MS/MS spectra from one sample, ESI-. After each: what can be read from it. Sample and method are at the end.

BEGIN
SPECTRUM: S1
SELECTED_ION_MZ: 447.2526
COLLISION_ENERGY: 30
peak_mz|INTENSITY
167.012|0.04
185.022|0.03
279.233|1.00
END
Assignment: Tentatively CCCCCC=CCC=CCCCCCCCC(=O)OCC(O)COP(=O)(O)OC or a related isomer (C22H41O7P, [M-H]-). Class: Glycerophospholipids. Estimated probability 0.56. Elutes at 9.3 min.
Chance of each structure for C22H41O7P [M-H]-: CCCCCC=CCC=CCCCCCCCC(=O)OCC(O)COP(=O)(O)OC (56%); CCCCCC=CCC=CCCCCCCCC(=O)OC(CO)COP(=O)(O)OC (in silico) (6%); none of these (38%)
Fragment ions: 167.012 C4H8O5P-; 279.233 C18H31O2-

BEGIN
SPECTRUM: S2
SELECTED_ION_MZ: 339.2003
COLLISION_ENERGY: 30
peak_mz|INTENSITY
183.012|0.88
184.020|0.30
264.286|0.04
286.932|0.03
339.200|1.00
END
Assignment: Ion formula probably C19H31O3S-. Estimated probability 0.53. Elutes at 9.3 min.
Chance of each structure for C19H32O3S [M-H]-: 4-(5-methyldodecan-3-yl)benzenesulfonic acid, CCCCCCCC(C)CC(CC)c1ccc(S(=O)(=O)O)cc1 (12%); 4-tridecan-3-ylbenzenesulfonic acid, CCCCCCCCCCC(CC)c1ccc(S(=O)(=O)O)cc1 (4%); none of these (84%)
Fragment ions: 183.012 C8H7O3S-; 184.020 C8H8O3S-•; 339.200 C19H31O3S- precursor

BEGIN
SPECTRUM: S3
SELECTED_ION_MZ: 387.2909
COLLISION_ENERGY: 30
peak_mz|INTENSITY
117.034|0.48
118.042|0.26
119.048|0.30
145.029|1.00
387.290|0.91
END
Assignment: [M-H]- of C25H40O3; probably Hexadecyl 3-(4-hydroxyphenyl)prop-2-enoate, CCCCCCCCCCCCCCCCOC(=O)C=Cc1ccc(O)cc1 or a near isomer. Class: Cinnamic acids and derivatives. Estimated probability 0.73. Elutes at 9.3 min.
Chance of each structure for C25H40O3 [M-H]-: Hexadecyl 3-(4-hydroxyphenyl)prop-2-enoate, CCCCCCCCCCCCCCCCOC(=O)C=Cc1ccc(O)cc1 (73%); octyl 3-(4-octoxyphenyl)prop-2-enoate, CCCCCCCCOC(=O)C=Cc1ccc(OCCCCCCCC)cc1 (3%); none of these (24%)
Fragment ions: 117.034 C8H5O-; 118.042 C8H6O-•; 145.029 C9H5O2-; 387.290 C25H39O3- precursor

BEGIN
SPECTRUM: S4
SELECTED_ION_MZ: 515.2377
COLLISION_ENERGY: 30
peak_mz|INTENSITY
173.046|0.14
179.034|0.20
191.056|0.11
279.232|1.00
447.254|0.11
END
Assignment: Ion formula probably C23H41NaO9P-. This ion alone may not settle the call. Estimated probability 0.60. Elutes at 9.4 min.
Fragment ions: 173.046 C7H9O5-; 179.034 C9H7O4-; 191.056 C7H11O6-; 279.232 C18H31O2-

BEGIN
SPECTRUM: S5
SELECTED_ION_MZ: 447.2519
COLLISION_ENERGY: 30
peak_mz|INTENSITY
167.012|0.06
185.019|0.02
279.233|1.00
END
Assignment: Tentatively CCCCCC=CCC=CCCCCCCCC(=O)OCC(O)COP(=O)(O)OC or a related isomer (C22H41O7P, [M-H]-). Class: Glycerophospholipids. Estimated probability 0.56. Elutes at 9.4 min.
Chance of each structure for C22H41O7P [M-H]-: CCCCCC=CCC=CCCCCCCCC(=O)OCC(O)COP(=O)(O)OC (56%); CCCCCC=CCC=CCCCCCCCC(=O)OC(CO)COP(=O)(O)OC (in silico) (6%); none of these (38%)
Fragment ions: 167.012 C4H8O5P-; 279.233 C18H31O2-

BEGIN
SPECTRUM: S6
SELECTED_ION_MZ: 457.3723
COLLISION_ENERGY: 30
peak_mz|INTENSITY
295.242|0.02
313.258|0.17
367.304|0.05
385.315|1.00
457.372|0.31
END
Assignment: Candidate ion formulas, none certain: C27H53O3S- (81% of fragment height). Elutes at 9.4 min.

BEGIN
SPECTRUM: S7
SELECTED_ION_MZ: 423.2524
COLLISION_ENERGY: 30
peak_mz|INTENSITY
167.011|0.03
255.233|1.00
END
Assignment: Tentatively CCCCCCCCCCCCCCCC(=O)OCC(O)COP(=O)(O)OC or a related isomer (C20H41O7P, [M-H]-). Class: Glycerophospholipids. Estimated probability 0.55. Elutes at 9.5 min.
Chance of each structure for C20H41O7P [M-H]-: CCCCCCCCCCCCCCCC(=O)OCC(O)COP(=O)(O)OC (55%); CCCCCCCCCCCCCCCC(=O)OC(CO)COP(=O)(O)OC (in silico) (4%); (2-methoxy-3-phosphonooxypropyl) hexadecanoate, CCCCCCCCCCCCCCCC(=O)OCC(COP(=O)(O)O)OC (4%); none of these (37%)
Fragment ions: 255.233 C16H31O2-

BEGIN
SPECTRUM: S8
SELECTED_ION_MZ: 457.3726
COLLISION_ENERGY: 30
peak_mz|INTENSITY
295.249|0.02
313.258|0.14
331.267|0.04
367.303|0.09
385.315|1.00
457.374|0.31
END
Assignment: Candidate ion formulas, none certain: C27H53O3S- (82% of fragment height). Elutes at 9.6 min.

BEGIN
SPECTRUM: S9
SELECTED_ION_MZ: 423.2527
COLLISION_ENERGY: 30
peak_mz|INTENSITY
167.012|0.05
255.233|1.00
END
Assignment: Tentatively CCCCCCCCCCCCCCCC(=O)OCC(O)COP(=O)(O)OC or a related isomer (C20H41O7P, [M-H]-). Class: Glycerophospholipids. Estimated probability 0.55. Elutes at 9.6 min.
Chance of each structure for C20H41O7P [M-H]-: CCCCCCCCCCCCCCCC(=O)OCC(O)COP(=O)(O)OC (55%); CCCCCCCCCCCCCCCC(=O)OC(CO)COP(=O)(O)OC (in silico) (4%); (2-methoxy-3-phosphonooxypropyl) hexadecanoate, CCCCCCCCCCCCCCCC(=O)OCC(COP(=O)(O)O)OC (4%); none of these (37%)
Fragment ions: 167.012 C4H8O5P-; 255.233 C16H31O2-

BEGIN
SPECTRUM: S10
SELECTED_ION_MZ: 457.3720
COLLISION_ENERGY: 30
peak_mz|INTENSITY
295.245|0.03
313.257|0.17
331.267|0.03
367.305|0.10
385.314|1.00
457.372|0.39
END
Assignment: Candidate ion formulas, none certain: C27H53O3S- (82% of fragment height). Top candidate: [M-H]- of C27H54O3S. Assuming C27H53O3S-: fragments: 385.314 C23H45O2S-, 367.305 C23H43OS-, 313.257 C19H37OS-. Elutes at 9.8 min.

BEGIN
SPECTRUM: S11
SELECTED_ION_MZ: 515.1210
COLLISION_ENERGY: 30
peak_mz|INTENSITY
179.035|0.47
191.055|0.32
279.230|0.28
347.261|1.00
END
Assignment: The ion is C25H23O12-. Some main peaks are unassigned, so the spectrum may be mixed. Elutes at 9.8 min.

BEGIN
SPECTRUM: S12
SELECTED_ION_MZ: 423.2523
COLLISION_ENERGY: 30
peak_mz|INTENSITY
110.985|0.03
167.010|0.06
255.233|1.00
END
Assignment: Tentatively CCCCCCCCCCCCCCCC(=O)OCC(O)COP(=O)(O)OC or a related isomer (C20H41O7P, [M-H]-). Class: Glycerophospholipids. Estimated probability 0.56. Elutes at 9.8 min.
Chance of each structure for C20H41O7P [M-H]-: CCCCCCCCCCCCCCCC(=O)OCC(O)COP(=O)(O)OC (56%); CCCCCCCCCCCCCCCC(=O)OC(CO)COP(=O)(O)OC (in silico) (4%); (2-methoxy-3-phosphonooxypropyl) hexadecanoate, CCCCCCCCCCCCCCCC(=O)OCC(COP(=O)(O)O)OC (4%); none of these (36%)
Fragment ions: 255.233 C16H31O2-

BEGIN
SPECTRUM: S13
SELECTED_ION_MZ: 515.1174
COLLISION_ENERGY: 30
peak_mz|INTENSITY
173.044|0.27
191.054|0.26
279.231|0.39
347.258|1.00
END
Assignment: The ion is C25H23O12-. A better scan would help confirm this. Some main peaks are unassigned, so the spectrum may be mixed. Elutes at 9.8 min.

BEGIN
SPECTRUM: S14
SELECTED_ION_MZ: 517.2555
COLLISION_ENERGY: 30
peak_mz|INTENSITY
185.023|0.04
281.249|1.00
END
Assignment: C23H43NaO9P-; most likely C22H43O7P as [M-H+HCOONa]-. No structure assigned. Class: Glycerophospholipids. This ion alone may not settle the call. Estimated probability 0.89. Elutes at 9.8 min.
Fragment ions: 281.249 C18H33O2-

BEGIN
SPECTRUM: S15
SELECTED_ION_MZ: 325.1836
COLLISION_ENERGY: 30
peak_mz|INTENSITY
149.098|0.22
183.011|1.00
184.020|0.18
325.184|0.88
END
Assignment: Tentatively Dodecylbenzenesulfonic acid, CCCCCCCCCCCCc1ccc(S(=O)(=O)O)cc1 or a related isomer (C18H30O3S, [M-H]-). Class: Benzene and substituted derivatives. Estimated probability 0.61. Elutes at 9.9 min.
Chance of each structure for C18H30O3S [M-H]-: Dodecylbenzenesulfonic acid, CCCCCCCCCCCCc1ccc(S(=O)(=O)O)cc1 (47%); 4-dodecan-3-ylbenzenesulfonic acid, CCCCCCCCCC(CC)c1ccc(S(=O)(=O)O)cc1 (11%); 2-dodecylbenzenesulfonic acid, CCCCCCCCCCCCc1ccccc1S(=O)(=O)O (6%); 4-(4,6,8-trimethylnonan-2-yl)benzenesulfonic acid, CC(C)CC(C)CC(C)CC(C)c1ccc(S(=O)(=O)O)cc1 (5%); none of these (31%)
Fragment ions: 149.098 C10H13O-; 183.011 C8H7O3S-; 184.020 C8H8O3S-•; 325.184 C18H29O3S- precursor

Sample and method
Organism or sample type: Ipomoea batatas
Instrument: Shimadzu LCMS-9030
Sample metadata: strain: Atacama; extract: 80% methanol; material: leaves; method: reversed-phase C18, negative mode, Shimadzu LCMS-9030 qTOF; number: 1
Study: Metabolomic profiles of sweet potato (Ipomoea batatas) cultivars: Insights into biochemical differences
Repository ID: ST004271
